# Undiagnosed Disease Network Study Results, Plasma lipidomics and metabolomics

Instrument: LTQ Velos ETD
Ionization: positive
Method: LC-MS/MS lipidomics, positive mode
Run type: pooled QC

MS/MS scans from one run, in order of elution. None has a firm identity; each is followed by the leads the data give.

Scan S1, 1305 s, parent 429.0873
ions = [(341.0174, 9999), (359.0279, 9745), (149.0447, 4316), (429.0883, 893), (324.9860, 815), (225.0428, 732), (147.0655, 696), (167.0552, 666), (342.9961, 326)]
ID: Likely siloxane background ion. Estimated probability 0.95.

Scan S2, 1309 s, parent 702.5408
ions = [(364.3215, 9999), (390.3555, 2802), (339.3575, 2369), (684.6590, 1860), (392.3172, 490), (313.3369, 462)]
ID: Ion formula C39H77NO7P+; adduct and structure open. Likely class: Glycerophospholipids. This scan alone may not settle the call. Estimated probability 0.97.
Annotated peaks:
  364.3215 C23H42NO2+
  390.3555 C22H48NO4+

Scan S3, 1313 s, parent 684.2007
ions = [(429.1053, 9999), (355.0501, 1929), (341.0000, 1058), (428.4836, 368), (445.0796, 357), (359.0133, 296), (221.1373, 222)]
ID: Likely siloxane background ion. This scan alone may not settle the call. Estimated probability 0.93.

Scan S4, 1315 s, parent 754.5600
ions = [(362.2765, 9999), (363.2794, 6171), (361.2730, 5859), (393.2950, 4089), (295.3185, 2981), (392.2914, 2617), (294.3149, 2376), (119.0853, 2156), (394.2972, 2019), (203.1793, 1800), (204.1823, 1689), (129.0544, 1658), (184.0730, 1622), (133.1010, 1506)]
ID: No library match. No confident formula. Fragments with one fitting formula: 133.1010 C10H13+, 129.0544 C6H9O3+, 119.0853 C9H11+.

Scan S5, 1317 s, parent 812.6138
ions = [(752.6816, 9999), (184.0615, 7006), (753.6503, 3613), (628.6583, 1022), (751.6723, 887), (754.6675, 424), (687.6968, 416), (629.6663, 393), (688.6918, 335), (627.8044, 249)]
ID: Ion formula C46H87NO8P+; adduct and structure open. This scan alone may not settle the call.

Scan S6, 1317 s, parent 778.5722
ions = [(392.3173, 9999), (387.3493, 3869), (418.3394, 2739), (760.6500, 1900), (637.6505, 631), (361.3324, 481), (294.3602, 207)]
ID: Best ion formula, uncertain: C45H81NO7P+. This scan alone may not settle the call.

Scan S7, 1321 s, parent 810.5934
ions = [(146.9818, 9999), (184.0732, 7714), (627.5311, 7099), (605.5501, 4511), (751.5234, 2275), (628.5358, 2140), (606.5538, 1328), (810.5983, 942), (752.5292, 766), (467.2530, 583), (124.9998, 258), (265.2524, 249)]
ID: Ion formula C44H86NNaO8P+; adduct and structure open. This scan alone may not settle the call. Estimated probability 0.90.
Annotated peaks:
  146.9818 C2H5NaO4P+
  467.2530 C23H41NaO6P+
  605.5501 C39H73O4+
  751.5234 C41H77NaO8P+ loss of C3H9N
  810.5983 C44H86NNaO8P+ (precursor)

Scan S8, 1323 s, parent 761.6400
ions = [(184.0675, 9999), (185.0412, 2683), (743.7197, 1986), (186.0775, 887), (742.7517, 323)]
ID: Best ion formula, uncertain: C43H88N2O6P+. What was isolated is the M+2 isotope of that ion.

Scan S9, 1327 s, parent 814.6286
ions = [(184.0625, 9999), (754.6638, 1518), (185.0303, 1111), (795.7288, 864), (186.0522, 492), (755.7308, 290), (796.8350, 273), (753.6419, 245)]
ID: Best ion formula, uncertain: C46H89NO8P+. Much of the strong signal is not assigned to this ion.

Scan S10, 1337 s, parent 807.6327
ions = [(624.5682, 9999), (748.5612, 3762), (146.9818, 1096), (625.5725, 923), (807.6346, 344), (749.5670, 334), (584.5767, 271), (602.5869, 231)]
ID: Tentatively the lipid SM 40:2;O2 (C45H89N2O6P, [M+Na]+). Estimated probability 0.51.
Annotated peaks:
  146.9818 C2H5NaO4P+
  748.5612 C42H80NNaO6P+ loss of C3H9N
  807.6346 C45H89N2NaO6P+ (precursor)

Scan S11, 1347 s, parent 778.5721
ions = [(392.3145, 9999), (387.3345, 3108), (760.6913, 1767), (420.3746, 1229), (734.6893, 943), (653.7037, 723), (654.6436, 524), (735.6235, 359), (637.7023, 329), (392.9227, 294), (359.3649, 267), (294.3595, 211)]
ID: Ion formula C45H81NO7P+; adduct and structure open. This scan alone may not settle the call. Estimated probability 0.98.
Annotated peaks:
  392.3145 C24H42NO3+

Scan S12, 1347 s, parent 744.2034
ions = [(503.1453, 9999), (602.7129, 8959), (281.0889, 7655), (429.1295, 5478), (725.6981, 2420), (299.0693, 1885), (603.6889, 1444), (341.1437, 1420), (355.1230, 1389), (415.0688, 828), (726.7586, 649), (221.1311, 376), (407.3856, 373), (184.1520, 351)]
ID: Likely siloxane background ion. This scan alone may not settle the call. Estimated probability 0.93.

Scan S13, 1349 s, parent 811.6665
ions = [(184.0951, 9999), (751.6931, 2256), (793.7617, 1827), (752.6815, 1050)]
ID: Best ion formula, uncertain: C47H92N2O6P+. This scan alone may not settle the call.

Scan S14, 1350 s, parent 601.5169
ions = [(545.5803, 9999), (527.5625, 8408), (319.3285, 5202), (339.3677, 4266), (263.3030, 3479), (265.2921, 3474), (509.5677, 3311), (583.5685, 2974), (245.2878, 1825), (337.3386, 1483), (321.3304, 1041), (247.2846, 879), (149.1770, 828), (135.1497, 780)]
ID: Best ion formula, uncertain: C39H69O4+. This scan alone may not settle the call.

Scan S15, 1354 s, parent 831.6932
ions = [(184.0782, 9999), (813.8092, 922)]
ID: Best ion formula, uncertain: C47H96N2O7P+.
